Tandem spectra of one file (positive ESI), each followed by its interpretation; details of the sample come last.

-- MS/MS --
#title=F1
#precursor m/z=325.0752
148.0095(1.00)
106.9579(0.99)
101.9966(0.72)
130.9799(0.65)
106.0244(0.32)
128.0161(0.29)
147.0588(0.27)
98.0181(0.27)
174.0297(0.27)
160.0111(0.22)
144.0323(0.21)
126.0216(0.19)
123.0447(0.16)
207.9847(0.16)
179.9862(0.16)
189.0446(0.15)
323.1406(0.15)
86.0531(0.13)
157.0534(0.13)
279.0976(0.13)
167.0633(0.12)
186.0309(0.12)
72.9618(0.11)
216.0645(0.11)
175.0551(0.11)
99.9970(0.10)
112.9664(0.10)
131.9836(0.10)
No annotation. RT 0.7 min.

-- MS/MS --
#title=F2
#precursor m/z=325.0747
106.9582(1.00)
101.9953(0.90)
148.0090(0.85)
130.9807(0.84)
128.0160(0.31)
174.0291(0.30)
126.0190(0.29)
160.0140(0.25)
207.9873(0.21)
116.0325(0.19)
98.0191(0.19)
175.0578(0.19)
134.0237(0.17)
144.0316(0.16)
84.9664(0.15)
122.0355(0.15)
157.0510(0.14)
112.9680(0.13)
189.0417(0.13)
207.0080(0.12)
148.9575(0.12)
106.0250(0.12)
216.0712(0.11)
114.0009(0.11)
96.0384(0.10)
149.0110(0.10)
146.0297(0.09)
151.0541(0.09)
Low-mass fragments fit 157.0510 C8H5N4+, 126.0190 C5H4NO3+. RT 0.8 min.

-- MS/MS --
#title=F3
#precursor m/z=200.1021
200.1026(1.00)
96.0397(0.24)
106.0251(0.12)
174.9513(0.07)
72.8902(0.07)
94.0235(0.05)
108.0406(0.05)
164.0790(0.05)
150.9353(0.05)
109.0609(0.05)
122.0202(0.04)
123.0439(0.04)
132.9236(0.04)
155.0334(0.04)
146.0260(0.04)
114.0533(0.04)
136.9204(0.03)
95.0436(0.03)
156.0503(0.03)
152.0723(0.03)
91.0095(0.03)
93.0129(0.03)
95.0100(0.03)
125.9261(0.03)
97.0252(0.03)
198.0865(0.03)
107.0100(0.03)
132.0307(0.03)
Low-mass fragments fit 123.0439 C7H7O2+. RT 0.8 min.

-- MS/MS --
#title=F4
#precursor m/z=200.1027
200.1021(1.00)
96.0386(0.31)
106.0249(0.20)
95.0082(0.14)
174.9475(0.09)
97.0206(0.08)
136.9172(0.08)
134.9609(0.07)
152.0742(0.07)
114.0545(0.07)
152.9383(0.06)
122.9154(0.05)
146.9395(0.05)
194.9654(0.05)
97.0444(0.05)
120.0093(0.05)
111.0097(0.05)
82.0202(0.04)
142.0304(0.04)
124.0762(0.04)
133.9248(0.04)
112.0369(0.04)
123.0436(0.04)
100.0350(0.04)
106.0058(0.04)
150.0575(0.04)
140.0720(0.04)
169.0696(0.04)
Low-mass fragments fit 124.0762 C7H10NO+, 123.0436 C7H7O2+, 114.0545 C5H8NO2+. RT 0.8 min.

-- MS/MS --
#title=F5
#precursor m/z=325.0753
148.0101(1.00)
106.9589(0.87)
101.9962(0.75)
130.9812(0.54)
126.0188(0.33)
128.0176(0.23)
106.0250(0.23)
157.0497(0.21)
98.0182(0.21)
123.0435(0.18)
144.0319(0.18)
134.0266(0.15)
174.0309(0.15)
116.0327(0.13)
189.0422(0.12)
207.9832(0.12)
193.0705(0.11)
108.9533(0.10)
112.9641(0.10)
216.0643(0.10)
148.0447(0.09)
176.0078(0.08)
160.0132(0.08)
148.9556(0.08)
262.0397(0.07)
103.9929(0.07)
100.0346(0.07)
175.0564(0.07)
Low-mass fragments fit 157.0497 C7H9O4+, 126.0188 C5H4NO3+. RT 0.8 min.

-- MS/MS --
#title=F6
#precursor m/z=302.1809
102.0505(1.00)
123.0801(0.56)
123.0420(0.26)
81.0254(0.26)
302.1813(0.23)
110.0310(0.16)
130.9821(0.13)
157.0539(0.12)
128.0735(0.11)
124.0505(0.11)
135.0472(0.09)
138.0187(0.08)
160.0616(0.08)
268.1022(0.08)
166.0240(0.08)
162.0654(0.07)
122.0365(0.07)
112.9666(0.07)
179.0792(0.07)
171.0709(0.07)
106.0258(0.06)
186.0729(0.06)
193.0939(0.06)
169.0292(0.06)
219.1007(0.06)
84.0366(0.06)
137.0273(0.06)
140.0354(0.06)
Low-mass fragments fit 124.0505 C5H6N3O+. RT 0.9 min.

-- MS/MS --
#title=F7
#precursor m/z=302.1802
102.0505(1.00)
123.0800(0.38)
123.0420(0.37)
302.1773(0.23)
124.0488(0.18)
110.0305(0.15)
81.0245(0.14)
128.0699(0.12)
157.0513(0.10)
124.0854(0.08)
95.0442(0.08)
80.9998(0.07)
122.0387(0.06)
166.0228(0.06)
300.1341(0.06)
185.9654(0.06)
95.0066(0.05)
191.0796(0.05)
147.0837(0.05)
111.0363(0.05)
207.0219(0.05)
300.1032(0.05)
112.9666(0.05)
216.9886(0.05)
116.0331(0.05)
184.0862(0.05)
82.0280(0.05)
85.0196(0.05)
No confident match or formula. RT 1.0 min.

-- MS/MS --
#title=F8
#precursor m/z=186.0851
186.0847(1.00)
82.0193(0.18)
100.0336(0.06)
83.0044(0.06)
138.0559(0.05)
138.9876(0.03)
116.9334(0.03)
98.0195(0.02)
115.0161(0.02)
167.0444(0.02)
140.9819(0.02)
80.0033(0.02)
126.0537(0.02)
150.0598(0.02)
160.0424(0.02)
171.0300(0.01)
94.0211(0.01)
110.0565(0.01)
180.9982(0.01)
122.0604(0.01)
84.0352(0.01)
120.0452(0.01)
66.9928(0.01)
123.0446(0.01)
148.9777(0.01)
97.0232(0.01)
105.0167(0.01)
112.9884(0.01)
No annotation. RT 1.0 min.

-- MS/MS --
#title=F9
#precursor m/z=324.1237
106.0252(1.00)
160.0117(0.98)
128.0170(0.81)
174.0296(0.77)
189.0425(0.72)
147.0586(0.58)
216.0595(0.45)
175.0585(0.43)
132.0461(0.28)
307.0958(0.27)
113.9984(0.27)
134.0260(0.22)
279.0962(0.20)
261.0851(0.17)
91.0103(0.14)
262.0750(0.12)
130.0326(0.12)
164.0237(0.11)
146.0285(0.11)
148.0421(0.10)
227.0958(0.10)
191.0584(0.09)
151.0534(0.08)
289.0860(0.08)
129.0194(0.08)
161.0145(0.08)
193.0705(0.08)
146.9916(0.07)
Neutral losses: NH3 to 307.0958. Formula candidates: C11H22N3O6S+ (58% of fragment height). RT 2.0 min.

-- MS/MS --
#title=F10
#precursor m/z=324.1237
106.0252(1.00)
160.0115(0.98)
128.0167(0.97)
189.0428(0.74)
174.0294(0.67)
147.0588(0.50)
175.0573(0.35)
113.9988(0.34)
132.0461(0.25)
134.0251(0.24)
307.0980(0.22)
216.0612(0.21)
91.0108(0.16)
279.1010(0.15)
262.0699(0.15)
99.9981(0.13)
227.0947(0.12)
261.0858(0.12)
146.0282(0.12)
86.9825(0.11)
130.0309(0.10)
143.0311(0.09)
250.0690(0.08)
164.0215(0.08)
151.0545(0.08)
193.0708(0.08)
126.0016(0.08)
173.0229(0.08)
Neutral losses: CH3NO to 279.1010. Low-mass fragments fit 151.0545 C12H7+. RT 2.1 min.

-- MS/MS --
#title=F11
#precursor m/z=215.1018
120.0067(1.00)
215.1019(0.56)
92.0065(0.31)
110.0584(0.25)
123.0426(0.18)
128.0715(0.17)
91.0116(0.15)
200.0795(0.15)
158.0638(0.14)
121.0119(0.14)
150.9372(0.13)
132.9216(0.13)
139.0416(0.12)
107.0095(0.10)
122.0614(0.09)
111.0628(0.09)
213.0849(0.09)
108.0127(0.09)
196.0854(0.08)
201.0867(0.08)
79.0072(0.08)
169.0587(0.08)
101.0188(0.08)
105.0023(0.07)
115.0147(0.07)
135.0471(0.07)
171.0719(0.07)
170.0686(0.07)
Unknown. RT 2.2 min.

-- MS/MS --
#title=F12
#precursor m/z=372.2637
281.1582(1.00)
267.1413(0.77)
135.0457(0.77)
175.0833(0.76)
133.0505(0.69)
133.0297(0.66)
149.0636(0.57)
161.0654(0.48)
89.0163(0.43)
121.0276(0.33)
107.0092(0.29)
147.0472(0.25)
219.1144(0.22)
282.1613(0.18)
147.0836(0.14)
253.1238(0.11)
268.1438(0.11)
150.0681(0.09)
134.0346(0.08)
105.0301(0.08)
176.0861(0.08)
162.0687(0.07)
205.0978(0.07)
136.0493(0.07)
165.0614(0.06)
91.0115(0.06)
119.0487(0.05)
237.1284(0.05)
Low-mass fragments fit 133.0505 C6H5N4+, 119.0487 C8H7O+. RT 3.1 min.

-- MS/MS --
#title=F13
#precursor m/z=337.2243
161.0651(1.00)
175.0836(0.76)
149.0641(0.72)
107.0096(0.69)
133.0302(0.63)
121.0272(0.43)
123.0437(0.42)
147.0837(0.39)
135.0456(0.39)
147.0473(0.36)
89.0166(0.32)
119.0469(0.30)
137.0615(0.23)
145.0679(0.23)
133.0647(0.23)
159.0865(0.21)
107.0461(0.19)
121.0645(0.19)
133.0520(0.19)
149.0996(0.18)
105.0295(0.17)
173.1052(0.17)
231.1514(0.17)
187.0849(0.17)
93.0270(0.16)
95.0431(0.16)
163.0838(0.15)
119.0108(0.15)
Low-mass fragments fit 123.0437 C7H7O2+, 121.0645 C8H9O+. RT 3.1 min.

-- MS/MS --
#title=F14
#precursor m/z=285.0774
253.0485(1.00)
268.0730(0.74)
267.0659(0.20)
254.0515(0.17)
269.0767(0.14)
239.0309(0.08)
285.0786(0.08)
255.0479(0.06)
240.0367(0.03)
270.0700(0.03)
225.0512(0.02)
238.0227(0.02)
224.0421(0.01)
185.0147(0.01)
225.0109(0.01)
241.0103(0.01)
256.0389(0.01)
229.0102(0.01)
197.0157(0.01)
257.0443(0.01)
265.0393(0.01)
Likely formula C16H12O5 ([M+H]+, ion C16H13O5+). RT 3.2 min.

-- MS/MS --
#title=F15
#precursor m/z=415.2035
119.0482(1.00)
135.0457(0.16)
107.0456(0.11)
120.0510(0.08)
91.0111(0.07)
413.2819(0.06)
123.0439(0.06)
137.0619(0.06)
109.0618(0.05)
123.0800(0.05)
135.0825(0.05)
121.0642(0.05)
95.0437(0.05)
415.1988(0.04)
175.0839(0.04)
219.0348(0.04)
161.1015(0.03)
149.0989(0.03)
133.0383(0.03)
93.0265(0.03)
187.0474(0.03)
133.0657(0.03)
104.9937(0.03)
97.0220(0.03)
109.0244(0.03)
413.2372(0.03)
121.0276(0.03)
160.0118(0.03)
Low-mass fragments fit 123.0800 C8H11O+, 123.0439 C7H7O2+. RT 3.2 min.

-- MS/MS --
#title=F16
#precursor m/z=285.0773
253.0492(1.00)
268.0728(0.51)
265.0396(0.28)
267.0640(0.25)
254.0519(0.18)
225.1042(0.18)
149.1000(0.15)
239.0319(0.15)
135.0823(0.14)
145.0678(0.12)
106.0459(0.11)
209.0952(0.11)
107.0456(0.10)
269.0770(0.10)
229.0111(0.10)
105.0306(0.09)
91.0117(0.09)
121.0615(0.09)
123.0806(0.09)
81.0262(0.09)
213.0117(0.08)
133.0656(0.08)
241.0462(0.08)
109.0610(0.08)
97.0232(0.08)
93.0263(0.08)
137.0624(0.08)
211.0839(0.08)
Ion formula probably C16H13O5+. RT 3.2 min.

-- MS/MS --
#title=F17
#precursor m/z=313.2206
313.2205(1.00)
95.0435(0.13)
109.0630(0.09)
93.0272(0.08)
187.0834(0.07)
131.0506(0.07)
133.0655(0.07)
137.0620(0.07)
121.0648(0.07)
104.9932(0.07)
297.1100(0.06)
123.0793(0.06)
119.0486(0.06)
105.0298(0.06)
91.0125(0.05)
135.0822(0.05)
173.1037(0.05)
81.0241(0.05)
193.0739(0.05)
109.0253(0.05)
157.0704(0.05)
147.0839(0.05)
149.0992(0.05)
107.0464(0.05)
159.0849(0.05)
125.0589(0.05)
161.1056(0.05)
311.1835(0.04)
Unassigned. RT 3.4 min.

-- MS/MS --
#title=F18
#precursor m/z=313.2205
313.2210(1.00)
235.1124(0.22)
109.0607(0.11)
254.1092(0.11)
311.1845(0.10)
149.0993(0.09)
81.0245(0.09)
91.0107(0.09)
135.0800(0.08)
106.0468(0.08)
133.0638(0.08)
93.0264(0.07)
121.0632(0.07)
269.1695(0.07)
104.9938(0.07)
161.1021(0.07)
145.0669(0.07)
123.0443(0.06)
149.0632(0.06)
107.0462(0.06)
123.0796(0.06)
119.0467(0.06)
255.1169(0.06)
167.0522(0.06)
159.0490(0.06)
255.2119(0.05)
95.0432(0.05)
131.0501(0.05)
No annotation. RT 3.5 min.

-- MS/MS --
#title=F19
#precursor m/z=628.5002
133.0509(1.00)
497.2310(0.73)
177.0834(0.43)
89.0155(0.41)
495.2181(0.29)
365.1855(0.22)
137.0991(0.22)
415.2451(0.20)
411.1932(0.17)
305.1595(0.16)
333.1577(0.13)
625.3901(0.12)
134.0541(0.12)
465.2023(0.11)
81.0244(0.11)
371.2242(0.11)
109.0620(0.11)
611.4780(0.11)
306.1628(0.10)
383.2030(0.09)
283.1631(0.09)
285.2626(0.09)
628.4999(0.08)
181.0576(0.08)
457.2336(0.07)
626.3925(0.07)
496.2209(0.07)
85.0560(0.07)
Low-mass fragments fit 133.0509 C6H5N4+. RT 3.9 min.

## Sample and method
Organism or sample type: Pseudo-nitzschia multistriata
Instrument: impact HD
Preparation in this study: Cells dried and extracted with methanol; supernatants extracted by C18 solid phase extraction and eluted with methanol. UPLC Kinetex C18 column, Bruker Maxis Impact Q-TOF, ESI positive mode.
Material: culture supernatant (exometabolome)
Extract: methanol; C18 solid phase extraction
Dataset: Pseudo-nitzschia multistriata
Tags: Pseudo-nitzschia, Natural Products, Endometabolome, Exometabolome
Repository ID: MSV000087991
